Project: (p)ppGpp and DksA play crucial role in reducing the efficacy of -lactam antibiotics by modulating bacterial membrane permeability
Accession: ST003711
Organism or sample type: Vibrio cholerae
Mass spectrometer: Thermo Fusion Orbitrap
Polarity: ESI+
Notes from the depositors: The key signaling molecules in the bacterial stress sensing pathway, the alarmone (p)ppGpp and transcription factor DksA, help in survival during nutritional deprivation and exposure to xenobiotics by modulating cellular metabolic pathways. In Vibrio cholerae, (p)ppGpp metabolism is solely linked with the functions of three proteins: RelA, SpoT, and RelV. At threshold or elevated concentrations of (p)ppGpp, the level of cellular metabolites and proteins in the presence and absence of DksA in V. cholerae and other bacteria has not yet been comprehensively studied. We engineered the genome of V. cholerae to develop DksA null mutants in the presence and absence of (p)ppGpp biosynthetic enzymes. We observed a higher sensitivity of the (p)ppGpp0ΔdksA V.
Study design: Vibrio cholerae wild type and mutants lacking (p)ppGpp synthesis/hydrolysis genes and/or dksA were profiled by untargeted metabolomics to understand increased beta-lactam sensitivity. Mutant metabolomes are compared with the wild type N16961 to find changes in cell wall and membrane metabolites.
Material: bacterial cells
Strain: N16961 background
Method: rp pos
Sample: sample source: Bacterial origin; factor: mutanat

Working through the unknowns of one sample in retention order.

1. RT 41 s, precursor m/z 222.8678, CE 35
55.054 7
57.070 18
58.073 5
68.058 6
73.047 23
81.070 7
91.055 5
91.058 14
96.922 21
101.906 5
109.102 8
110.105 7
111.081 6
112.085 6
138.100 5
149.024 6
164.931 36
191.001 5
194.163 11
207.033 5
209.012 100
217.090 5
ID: No annotation. The spectrum may be mixed.

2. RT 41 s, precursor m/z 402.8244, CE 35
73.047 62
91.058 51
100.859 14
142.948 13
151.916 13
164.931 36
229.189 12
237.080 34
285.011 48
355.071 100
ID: Reads as siloxane background ion.

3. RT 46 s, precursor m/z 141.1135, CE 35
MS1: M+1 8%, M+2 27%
55.054 30 C4H7+
57.034 47
57.070 100 C4H9+
58.065 19 C3H8N+
66.043 10
67.055 52
71.049 21
71.086 33
81.070 69
83.086 19
85.076 47 C4H9N2+
95.086 12
112.087 27 C5H10N3+
123.117 22
130.042 10
132.826 11
141.114 86 C6H13N4+ precursor
ID: Likely formula C6H12N4 ([M+H]+, ion C6H13N4+).
Candidates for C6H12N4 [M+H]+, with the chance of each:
- Methenamine, C1N2CN3CN1CN(C2)C3, p=0.37
- C=NCN(CN=C)CN=C, p=0.04
- none of these, p=0.59
